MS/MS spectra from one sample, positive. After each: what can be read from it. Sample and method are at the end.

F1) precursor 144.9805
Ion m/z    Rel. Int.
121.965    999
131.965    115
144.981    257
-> Tentative composition C2H7ClO3P+. This scan alone may not settle the call. Much of the strong signal is not assigned to this ion. tR 10.9 min.

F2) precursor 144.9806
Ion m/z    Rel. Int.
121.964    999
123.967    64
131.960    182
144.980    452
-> Likely inorganic or metal-containing ion. Confidence 0.80. tR 10.9 min.

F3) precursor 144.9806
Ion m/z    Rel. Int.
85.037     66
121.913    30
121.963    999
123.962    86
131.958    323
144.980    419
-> Tentative composition C2H7ClO3P+. This scan alone may not settle the call. Much of the strong signal is not assigned to this ion. tR 10.9 min.

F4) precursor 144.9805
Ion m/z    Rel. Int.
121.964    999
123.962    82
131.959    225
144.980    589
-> Likely inorganic or metal-containing ion. Confidence 0.80. tR 10.8 min.

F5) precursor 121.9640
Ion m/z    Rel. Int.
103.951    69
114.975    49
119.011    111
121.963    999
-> Likely inorganic or metal-containing ion. Confidence 0.80. tR 10.9 min.

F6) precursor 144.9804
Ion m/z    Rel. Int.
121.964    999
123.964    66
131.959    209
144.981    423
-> Tentative composition C2H7ClO3P+. This scan alone may not settle the call. Much of the strong signal is not assigned to this ion. tR 10.9 min.

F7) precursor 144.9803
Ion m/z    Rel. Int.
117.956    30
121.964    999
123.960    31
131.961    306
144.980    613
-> Likely inorganic or metal-containing ion. Confidence 0.80. tR 10.9 min.

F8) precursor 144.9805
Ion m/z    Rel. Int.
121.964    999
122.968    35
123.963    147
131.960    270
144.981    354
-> Likely inorganic or metal-containing ion. Confidence 0.80. tR 10.9 min.

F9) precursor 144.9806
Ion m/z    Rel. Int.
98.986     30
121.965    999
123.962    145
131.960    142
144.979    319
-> Likely inorganic or metal-containing ion. Confidence 0.80. tR 10.9 min.

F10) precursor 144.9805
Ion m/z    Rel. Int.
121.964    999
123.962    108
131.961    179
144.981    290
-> Likely inorganic or metal-containing ion. Confidence 0.80. tR 10.9 min.

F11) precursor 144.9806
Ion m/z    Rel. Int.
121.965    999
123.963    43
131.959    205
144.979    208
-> Tentative composition C2H7ClO3P+. This scan alone may not settle the call. Much of the strong signal is not assigned to this ion. tR 11.0 min.

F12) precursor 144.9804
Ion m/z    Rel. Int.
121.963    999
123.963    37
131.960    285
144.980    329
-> Tentative composition C2H7ClO3P+. This scan alone may not settle the call. Much of the strong signal is not assigned to this ion. tR 10.8 min.

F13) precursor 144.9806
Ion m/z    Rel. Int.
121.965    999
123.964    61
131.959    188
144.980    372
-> Likely inorganic or metal-containing ion. Confidence 0.80. tR 11.0 min.

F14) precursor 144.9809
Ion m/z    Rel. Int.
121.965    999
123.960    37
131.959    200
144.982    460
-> Likely inorganic or metal-containing ion. Confidence 0.80. tR 11.0 min.

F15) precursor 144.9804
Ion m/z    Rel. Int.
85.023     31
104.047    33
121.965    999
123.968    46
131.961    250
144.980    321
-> Tentative composition C2H7ClO3P+. This scan alone may not settle the call. Much of the strong signal is not assigned to this ion. tR 10.8 min.

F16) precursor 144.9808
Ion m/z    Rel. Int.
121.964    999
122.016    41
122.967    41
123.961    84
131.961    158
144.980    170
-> Likely inorganic or metal-containing ion. Confidence 0.80. tR 10.9 min.

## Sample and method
Organism or sample type: Citrus sinensis
Instrument: maXis 4G
Preparation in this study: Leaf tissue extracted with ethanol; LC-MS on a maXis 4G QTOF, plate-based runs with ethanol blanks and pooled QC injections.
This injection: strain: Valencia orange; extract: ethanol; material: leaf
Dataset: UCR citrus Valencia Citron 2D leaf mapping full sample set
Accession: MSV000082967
